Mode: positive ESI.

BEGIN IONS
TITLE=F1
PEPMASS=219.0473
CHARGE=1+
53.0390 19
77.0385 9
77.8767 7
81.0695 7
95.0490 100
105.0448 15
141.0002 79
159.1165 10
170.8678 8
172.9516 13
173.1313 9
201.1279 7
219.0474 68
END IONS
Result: [M+H]+ of C12H10O2S, probably Diphenylsulfone, O=S(=O)(c1ccccc1)c1ccccc1. Class: Benzene and substituted derivatives. It comes off at 4.7 min.
Ranked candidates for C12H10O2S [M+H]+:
- 0.88 Diphenylsulfone, O=S(=O)(c1ccccc1)c1ccccc1
- 0.12 something else

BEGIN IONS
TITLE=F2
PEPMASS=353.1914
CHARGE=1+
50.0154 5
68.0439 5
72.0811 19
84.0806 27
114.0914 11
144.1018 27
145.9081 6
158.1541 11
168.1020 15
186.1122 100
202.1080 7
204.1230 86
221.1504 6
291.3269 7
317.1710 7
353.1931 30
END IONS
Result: Ion C14H29N2O8+, likely [M+H]+ of C14H28N2O8; structure open. It comes off at 0.3 min.

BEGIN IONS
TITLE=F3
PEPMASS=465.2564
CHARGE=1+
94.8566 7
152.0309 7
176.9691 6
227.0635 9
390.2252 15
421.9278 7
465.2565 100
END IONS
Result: Ion C22H38N2NaO7+, likely [M+Na]+ of C22H38N2O7; structure open. Another ion of the same compound would help confirm this. It comes off at 5.2 min.

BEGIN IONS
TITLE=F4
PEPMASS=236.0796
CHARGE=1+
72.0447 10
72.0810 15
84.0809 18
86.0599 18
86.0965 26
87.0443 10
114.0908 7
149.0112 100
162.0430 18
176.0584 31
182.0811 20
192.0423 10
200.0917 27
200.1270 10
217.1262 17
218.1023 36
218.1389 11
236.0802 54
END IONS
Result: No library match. No formula scored well. Losses from the precursor: C2H4O2 to 176.0584. Low-mass fragments fit 86.0965 C5H12N+, 86.0599 C4H8NO+, 84.0809 C5H10N+. It comes off at 0.3 min.

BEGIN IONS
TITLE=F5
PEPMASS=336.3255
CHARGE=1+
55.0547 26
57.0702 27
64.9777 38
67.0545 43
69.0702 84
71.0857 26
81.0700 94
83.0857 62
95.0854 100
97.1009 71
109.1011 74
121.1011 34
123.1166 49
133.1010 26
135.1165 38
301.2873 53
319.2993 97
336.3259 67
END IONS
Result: A weak lead: FA 22:2 amide, C22H41NO, [M+H]+. It comes off at 7.3 min.

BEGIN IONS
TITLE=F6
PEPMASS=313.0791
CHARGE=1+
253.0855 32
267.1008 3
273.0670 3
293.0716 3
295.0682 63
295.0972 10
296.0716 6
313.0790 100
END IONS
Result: Tentatively 5-Hydroxyflunixin, Cc1c(Nc2ncc(O)cc2C(=O)O)cccc1C(F)(F)F (C14H11F3N2O3, [M+H]+). It comes off at 4.4 min.
Ranked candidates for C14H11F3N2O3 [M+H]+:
- 0.52 5-Hydroxyflunixin, Cc1c(Nc2ncc(O)cc2C(=O)O)cccc1C(F)(F)F
- 0.07 COc1ccc(Nc2ncccc2C(=O)O)cc1C(F)(F)F
- 0.05 COc1cc(Nc2ncccc2C(=O)O)cc(C(F)(F)F)c1
- 0.03 COc1ccc(C(F)(F)F)cc1Nc1ncccc1C(=O)O
- 0.33 something else

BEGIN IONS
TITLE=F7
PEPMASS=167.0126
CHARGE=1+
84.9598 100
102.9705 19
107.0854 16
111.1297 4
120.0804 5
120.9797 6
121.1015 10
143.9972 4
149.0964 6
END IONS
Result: Reads as inorganic or metal-containing ion. It comes off at 2.3 min.

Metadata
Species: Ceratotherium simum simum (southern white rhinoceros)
Acquired on: Q Exactive
Sex: female
Health: healthy
Latitude and longitude as deposited: 32.88 N, 117.23 W
Method: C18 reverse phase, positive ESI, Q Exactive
Extract: methanol-water (1:1)
Material: feces
Setting: zoo
Title: SD Zoo - Rhino fecal samples 2019
Repository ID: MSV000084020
